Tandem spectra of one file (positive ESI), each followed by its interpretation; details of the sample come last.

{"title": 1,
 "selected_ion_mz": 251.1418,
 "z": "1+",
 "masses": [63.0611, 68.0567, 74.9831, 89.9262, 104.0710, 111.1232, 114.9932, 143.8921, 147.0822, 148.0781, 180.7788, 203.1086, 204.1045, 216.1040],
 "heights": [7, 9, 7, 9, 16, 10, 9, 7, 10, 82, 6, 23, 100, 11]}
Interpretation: Losses from the precursor: H2O + NH3 to 216.1040. Low-mass fragments fit 104.0710 C4H10NO2+. It comes off at 12.0 min.

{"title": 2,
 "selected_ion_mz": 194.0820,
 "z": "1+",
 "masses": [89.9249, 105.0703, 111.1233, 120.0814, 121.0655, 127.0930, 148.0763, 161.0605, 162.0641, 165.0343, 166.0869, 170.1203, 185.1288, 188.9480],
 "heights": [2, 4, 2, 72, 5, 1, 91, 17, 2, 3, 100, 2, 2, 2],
 "label": ["", "C8H9+ (loss of C2H3NO3)", "", "C8H10N+ phenylalanine immonium", "C8H9O+ (loss of C2H3NO2)", "", "C9H10NO+ (loss of CH2O2)", "", "", "", "C9H12NO2+ (loss of CO)", "", "", ""]}
Interpretation: [M+H]+ of C10H11NO3, probably N-Formyl-phenylalanine, O=CNC(Cc1ccccc1)C(=O)O. It comes off at 6.6 min.
Candidates for C10H11NO3 [M+H]+, with the chance of each: N-Formyl-phenylalanine, O=CNC(Cc1ccccc1)C(=O)O 76%; N-formyl-2-hydroxy-3-phenylpropanamide, O=CNC(=O)C(O)Cc1ccccc1 3%; none of these 21%

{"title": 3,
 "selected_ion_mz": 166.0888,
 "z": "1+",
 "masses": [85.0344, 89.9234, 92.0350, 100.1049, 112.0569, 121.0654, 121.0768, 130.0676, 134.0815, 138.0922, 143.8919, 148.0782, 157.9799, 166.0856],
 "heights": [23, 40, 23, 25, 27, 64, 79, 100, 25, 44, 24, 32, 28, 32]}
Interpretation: Losses from the precursor: H2O to 148.0782, 2 H2O to 130.0676, 3 H2O to 112.0569. Low-mass fragments fit 138.0922 C8H12NO+, 121.0654 C8H9O+. It comes off at 4.0 min.

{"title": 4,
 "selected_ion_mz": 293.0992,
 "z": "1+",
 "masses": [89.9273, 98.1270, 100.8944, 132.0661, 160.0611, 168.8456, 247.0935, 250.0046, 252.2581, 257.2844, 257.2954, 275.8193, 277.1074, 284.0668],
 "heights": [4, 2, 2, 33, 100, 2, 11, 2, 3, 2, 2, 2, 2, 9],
 "label": ["", "", "", "C5H10NO3+", "C6H10NO4+", "", "C9H15N2O6+ (loss of CH2O2)", "", "", "", "", "", "", ""]}
Interpretation: Ion formula probably C10H17N2O8+. This spectrum alone may not be enough to confirm it. It comes off at 15.1 min.
Candidates for C10H16N2O8 [M+H]+, with the chance of each: EDTA, O=C(O)CN(CCN(CC(=O)O)CC(=O)O)CC(=O)O 48%; none of these 52%

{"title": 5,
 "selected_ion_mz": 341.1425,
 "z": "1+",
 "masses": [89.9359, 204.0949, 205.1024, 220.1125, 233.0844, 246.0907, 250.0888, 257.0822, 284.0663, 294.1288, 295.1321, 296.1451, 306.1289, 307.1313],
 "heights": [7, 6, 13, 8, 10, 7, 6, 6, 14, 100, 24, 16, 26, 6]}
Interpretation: Formula candidates: C19H22N2O2P+, score 0.72. If right, neutral C19H21N2O2P, [M+H]+. It comes off at 25.0 min.

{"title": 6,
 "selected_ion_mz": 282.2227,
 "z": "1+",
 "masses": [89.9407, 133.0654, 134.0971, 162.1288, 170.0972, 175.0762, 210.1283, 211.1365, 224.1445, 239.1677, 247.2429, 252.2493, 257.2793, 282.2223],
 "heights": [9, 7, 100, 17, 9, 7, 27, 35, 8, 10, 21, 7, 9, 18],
 "label": ["", "", "C9H12N+", "C11H16N+", "C12H12N+", "", "C15H16N+ (loss of C5H12)", "C15H17N+•", "C16H18N+ (loss of C4H10)", "", "", "", "", "C20H28N+ precursor"]}
Interpretation: C20H28N+; most likely C20H27N as [M+H]+. No structure assigned. It comes off at 31.0 min.
Candidates for C20H27N [M+H]+, with the chance of each: N-phenyl-4-(2,4,4-trimethylpentan-2-yl)aniline, CC(C)(C)CC(C)(C)c1ccc(Nc2ccccc2)cc1 30%; DBDPA, CC(C)(C)c1ccc(Nc2ccc(C(C)(C)C)cc2)cc1 22%; none of these 48%

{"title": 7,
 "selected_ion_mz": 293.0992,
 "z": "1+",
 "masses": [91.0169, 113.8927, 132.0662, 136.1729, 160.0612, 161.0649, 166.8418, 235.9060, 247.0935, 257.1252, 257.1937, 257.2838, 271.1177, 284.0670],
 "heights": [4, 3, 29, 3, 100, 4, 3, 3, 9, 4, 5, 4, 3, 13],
 "label": ["", "", "C5H10NO3+", "", "C6H10NO4+", "", "", "", "C9H15N2O6+ (loss of CH2O2)", "", "", "", "", ""]}
Interpretation: Ion formula probably C10H17N2O8+. This spectrum alone may not be enough to confirm it. It comes off at 19.6 min.
Candidates for C10H16N2O8 [M+H]+, with the chance of each: EDTA, O=C(O)CN(CCN(CC(=O)O)CC(=O)O)CC(=O)O 42%; none of these 58%

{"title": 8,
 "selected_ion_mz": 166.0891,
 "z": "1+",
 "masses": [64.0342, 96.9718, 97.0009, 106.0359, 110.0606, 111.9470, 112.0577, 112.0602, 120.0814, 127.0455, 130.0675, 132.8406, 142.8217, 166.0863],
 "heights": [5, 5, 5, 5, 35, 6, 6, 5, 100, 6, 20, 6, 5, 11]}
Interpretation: Losses from the precursor: 2 H2O to 130.0675. It comes off at 6.8 min.

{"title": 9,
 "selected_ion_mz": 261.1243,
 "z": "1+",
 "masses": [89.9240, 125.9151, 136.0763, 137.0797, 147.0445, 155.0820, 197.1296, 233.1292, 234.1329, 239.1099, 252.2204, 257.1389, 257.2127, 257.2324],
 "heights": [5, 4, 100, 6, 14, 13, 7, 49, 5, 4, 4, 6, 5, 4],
 "label": ["", "", "C8H10NO+", "", "C9H7O2+", "C7H11N2O2+", "", "C13H17N2O2+ (loss of CO)", "", "", "", "", "", ""]}
Interpretation: C14H17N2O3+; most likely C14H16N2O3 as [M+H]+. No structure assigned. A better scan would help confirm this. It comes off at 3.7 min.
Candidates for C14H16N2O3 [M+H]+, with the chance of each: cyclo(tyrosyl-prolyl), O=C1NC(Cc2ccc(O)cc2)C(=O)N2CCCC12 23%; none of these 77%

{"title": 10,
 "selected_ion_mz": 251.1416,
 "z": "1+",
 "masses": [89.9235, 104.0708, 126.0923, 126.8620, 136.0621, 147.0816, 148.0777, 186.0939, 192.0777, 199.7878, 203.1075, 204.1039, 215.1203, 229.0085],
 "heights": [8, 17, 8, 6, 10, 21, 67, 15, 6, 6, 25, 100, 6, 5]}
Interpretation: Low-mass fragments fit 126.0923 C7H12NO+, 104.0708 C4H10NO2+. It comes off at 1.5 min.

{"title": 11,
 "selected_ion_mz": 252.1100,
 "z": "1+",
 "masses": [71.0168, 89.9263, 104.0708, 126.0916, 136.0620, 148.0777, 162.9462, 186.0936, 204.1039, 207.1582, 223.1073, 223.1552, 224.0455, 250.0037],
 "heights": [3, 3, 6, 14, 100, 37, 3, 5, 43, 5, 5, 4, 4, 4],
 "label": ["", "", "C4H10NO2+", "C7H12NO+", "C5H6N5+", "", "", "", "", "", "", "", "", ""]}
Interpretation: Ion formula probably C10H14N5O3+. It comes off at 1.7 min.
Candidates for C10H13N5O3 [M+H]+, with the chance of each: cordycepin, Nc1ncnc2c1ncn2C1OC(CO)CC1O 11%; 5'-deoxyadenosine, CC1OC(n2cnc3c(N)ncnc32)C(O)C1O 4%; Oxetanocin A, Nc1ncnc2c1ncn2C1OC(CO)C1CO 3%; none of these 82%

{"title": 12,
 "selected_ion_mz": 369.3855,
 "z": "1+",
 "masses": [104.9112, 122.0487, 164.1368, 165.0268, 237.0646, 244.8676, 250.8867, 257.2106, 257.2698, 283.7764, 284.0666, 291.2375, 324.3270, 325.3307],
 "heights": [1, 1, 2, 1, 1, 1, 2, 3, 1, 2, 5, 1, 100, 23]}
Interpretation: Losses from the precursor: C2H7N to 324.3270. Formula candidates: C23H49N2O+, score 0.16. It comes off at 25.3 min.

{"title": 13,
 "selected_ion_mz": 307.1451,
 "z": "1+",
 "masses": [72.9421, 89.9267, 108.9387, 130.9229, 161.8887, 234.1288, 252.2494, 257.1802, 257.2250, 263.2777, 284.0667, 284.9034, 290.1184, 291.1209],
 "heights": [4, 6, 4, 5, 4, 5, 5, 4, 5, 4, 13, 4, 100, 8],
 "label": ["", "", "", "", "", "C17H16N+ (loss of C2H3NO2)", "", "", "", "", "", "", "C19H16NO2+ (loss of NH3)", ""]}
Interpretation: Ion formula probably C19H19N2O2+. May be an in-source fragment. It comes off at 15.9 min.

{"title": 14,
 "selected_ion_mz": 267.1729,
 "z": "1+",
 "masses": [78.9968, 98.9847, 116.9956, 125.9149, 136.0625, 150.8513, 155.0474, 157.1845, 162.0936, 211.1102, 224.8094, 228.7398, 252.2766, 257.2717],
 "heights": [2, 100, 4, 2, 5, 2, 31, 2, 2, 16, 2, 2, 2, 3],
 "label": ["", "H4O4P+", "", "", "", "", "C4H12O4P+", "", "", "C8H20O4P+ (loss of C4H8)", "", "", "", ""]}
Interpretation: [M+H]+ of C12H27O4P, probably Tributyl phosphate, CCCCOP(=O)(OCCCC)OCCCC. A better scan would help confirm this. It comes off at 21.9 min.
Candidates for C12H27O4P [M+H]+, with the chance of each: Tributyl phosphate, CCCCOP(=O)(OCCCC)OCCCC 72%; Triisobutyl phosphate, CC(C)COP(=O)(OCC(C)C)OCC(C)C 5%; none of these 23%

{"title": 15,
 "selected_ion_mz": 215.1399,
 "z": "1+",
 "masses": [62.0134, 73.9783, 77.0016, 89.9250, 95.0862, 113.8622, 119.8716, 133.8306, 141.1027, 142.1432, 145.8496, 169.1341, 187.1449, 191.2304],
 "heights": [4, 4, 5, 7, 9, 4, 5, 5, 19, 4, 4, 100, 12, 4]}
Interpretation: Losses from the precursor: CO to 187.1449, CH2O2 to 169.1341. Formula candidates: C10H19N2O3+, score 0.78. If right, neutral C10H18N2O3, [M+H]+. Assuming C10H19N2O3+: peaks explained: 187.1449 C9H19N2O2+, 169.1341 C9H17N2O+, 141.1027 C7H13N2O+, 95.0862 C7H11+. It comes off at 3.1 min.

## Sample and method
Study organism: Actinobacteria
Study design: Actinobacteria isolated from ancient polar environments were cultured and their extracts profiled by LC-MS to assess specialized metabolite potential. Each isolate has two runs, and the study compares metabolite profiles across isolates and taxa.
Dataset: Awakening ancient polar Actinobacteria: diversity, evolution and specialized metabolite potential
